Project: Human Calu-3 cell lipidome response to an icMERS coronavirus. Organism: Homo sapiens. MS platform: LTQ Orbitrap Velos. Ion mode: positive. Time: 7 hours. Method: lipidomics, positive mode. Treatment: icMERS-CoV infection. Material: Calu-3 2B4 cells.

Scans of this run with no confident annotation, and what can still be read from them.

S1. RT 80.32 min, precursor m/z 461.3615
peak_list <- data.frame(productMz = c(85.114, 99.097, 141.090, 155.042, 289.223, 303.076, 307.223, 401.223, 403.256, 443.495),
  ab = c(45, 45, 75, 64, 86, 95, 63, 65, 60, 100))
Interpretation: Tentative composition C29H49O4+. A better scan would help confirm this. Some main peaks are unassigned, so the spectrum may be mixed.

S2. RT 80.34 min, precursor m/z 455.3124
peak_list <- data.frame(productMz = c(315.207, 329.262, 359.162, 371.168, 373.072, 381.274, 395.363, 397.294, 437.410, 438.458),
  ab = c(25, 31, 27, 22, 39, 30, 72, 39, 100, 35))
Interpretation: Tentative composition C27H44NaO4+. This ion alone may not settle the call. Some main peaks are unassigned, so the spectrum may be mixed.

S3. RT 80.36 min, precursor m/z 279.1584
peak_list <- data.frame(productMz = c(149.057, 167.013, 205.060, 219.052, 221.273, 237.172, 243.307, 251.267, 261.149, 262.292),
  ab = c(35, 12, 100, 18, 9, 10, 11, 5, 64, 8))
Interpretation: Tentative composition C16H23O4+. Some main peaks are unassigned, so the spectrum may be mixed.

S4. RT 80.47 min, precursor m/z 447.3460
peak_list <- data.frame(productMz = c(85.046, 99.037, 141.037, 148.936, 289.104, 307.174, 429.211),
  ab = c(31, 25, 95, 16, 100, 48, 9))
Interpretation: Tentative composition C28H47O4+. A better scan would help confirm this. Some main peaks are unassigned, so the spectrum may be mixed.

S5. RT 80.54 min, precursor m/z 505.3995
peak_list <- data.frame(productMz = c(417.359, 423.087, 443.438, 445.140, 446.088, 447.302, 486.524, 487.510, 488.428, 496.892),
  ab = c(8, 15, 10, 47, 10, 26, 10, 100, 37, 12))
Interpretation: Tentative composition C30H53N2O4+. A better scan would help confirm this. Some main peaks are unassigned, so the spectrum may be mixed.

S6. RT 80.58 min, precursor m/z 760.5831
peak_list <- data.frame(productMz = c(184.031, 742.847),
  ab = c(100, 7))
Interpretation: Likely the lipid PC 34:1 (C42H82NO8P, [M+H]+). A better scan would help confirm this.

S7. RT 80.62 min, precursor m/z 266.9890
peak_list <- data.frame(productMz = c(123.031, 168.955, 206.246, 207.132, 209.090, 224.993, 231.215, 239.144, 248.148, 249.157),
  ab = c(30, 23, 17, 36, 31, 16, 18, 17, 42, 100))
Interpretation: Reads as inorganic or metal-containing ion. A better scan would help confirm this.

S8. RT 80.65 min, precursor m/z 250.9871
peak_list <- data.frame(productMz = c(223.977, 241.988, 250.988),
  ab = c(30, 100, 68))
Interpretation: Reads as inorganic or metal-containing ion.

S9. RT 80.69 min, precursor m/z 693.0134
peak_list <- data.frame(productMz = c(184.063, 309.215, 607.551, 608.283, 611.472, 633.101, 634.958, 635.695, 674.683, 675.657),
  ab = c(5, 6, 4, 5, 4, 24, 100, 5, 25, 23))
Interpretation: Reads as inorganic or metal-containing ion. A better scan would help confirm this.

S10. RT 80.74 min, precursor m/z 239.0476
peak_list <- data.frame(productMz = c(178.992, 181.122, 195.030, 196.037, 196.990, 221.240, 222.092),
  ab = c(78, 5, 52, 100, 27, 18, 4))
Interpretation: Reads as inorganic or metal-containing ion. A better scan would help confirm this.

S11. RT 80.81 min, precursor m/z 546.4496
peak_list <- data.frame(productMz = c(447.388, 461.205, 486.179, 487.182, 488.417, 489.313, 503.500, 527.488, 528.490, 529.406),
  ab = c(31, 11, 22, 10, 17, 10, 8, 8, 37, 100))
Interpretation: The ion is C34H60NO4+. A better scan would help confirm this. Some main peaks are unassigned, so the spectrum may be mixed.

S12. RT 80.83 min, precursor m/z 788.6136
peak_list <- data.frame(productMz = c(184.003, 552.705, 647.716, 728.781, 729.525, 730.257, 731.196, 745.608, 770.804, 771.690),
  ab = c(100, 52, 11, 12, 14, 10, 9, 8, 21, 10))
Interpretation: Tentative composition C44H87NO8P+.

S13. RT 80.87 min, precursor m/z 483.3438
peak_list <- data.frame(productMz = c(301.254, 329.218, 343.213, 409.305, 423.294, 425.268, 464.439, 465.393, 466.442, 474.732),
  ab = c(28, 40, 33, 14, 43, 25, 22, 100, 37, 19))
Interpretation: Tentative composition C29H48NaO4+. This ion alone may not settle the call.

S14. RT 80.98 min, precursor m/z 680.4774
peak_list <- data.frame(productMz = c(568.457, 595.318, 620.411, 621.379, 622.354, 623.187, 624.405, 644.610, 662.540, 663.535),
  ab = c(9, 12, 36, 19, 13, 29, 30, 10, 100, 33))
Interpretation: Tentative composition C42H67NO4P+. This ion alone may not settle the call. Some main peaks are unassigned, so the spectrum may be mixed.

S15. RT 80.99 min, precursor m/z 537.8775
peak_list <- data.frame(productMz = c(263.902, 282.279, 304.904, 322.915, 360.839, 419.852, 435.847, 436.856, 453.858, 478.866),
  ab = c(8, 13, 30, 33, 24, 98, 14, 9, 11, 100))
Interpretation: Reads as inorganic or metal-containing ion.
